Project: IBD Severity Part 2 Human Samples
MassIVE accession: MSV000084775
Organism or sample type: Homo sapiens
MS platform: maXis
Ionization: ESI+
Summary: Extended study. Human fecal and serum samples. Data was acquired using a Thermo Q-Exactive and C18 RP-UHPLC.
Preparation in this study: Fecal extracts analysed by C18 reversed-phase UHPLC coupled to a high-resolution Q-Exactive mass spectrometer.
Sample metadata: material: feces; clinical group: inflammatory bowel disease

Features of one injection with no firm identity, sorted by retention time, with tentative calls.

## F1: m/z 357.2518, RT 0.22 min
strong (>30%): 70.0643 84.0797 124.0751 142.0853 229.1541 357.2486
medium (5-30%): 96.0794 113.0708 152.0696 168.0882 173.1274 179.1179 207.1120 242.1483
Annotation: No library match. Ranked ion formulas (unconfirmed): C17H33N4O4+ (86% of fragment height). By mass alone: 113.0708 C5H9N2O+, 96.0794 C6H10N+, 84.0797 C5H10N+, 70.0643 C4H8N+.

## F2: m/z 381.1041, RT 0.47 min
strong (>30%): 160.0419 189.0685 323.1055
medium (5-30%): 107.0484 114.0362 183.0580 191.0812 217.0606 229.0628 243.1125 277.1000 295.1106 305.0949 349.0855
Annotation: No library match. Ranked ion formulas (unconfirmed): C19H17N4O3S+ (100% of fragment height).

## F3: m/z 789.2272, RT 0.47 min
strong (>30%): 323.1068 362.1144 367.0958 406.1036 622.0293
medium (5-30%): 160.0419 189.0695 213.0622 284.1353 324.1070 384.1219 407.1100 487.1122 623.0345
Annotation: Ion formula probably C32H42N6NaO12S2+. This ion alone may not settle the call. Estimated probability 0.88.
Assigned peaks: 160.0419: C6H10NO2S+ | 213.0622: C10H10N2NaO2+

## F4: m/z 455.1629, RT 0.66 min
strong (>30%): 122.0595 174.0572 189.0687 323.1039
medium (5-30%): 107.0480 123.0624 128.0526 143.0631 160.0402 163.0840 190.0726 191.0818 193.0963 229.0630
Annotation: C19H27N4O7S+; most likely C19H26N4O7S as [M+H]+. No structure assigned. Estimated probability 0.81.
Ranked candidates for C19H26N4O7S [M+H]+: CC(N)C(=O)NC(C(=O)NC(C(=O)O)C1NC(C(=O)O)C(C)(C)S1)c1ccc(O)cc1 (in silico) 0.10 | not listed 0.90
Assigned peaks: 107.0480: C7H7O+ | 122.0595: C7H8NO+ | 128.0526: C6H10NS+ | 143.0631: C6H11N2S+ | 174.0572: C7H12NO2S+ | 193.0963: C10H13N2O2+ | 323.1039: C15H19N2O4S+ loss of C4H8N2O3

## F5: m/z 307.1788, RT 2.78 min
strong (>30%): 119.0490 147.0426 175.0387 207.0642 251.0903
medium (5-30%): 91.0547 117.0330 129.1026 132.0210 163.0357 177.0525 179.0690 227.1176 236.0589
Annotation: Ion formula C15H23N4O3+; adduct and structure open. Likely class: Cinnamic acids and derivatives. This scan alone may not settle the call. Estimated probability 0.98.
Assigned peaks: 91.0547: C7H7+ | 117.0330: C8H5O+ loss of C7H18N4O2 | 119.0490: C8H7O+ loss of C7H16N4O2 | 147.0426: C9H7O2+ loss of C6H16N4O | 175.0387: C10H7O3+ loss of C5H16N4 | 179.0690: C10H11O3+ loss of C5H12N4 | 227.1176: C14H15N2O+ loss of CH8N2O2

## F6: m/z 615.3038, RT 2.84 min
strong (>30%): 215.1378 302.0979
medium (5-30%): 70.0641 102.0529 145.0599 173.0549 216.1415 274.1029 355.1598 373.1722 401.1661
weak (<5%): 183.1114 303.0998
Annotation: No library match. Formula: undetermined. By mass alone: 145.0599 C5H9N2O3+, 70.0641 C4H8N+.

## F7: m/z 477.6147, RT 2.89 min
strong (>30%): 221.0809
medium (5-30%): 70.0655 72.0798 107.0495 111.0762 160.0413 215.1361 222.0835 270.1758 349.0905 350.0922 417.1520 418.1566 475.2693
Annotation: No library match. Formula: undetermined. By mass alone: 107.0495 C7H7O+, 72.0798 C4H10N+, 70.0655 C4H8N+.

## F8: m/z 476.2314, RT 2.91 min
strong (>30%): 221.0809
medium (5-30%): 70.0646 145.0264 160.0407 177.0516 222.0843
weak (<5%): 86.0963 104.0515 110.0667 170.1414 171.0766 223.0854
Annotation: Ion formula C25H34NO8+; adduct and structure open. This scan alone may not settle the call. Estimated probability 0.93.
Assigned peaks: 70.0646: C4H8N+ | 86.0963: C5H12N+ | 221.0809: C12H13O4+
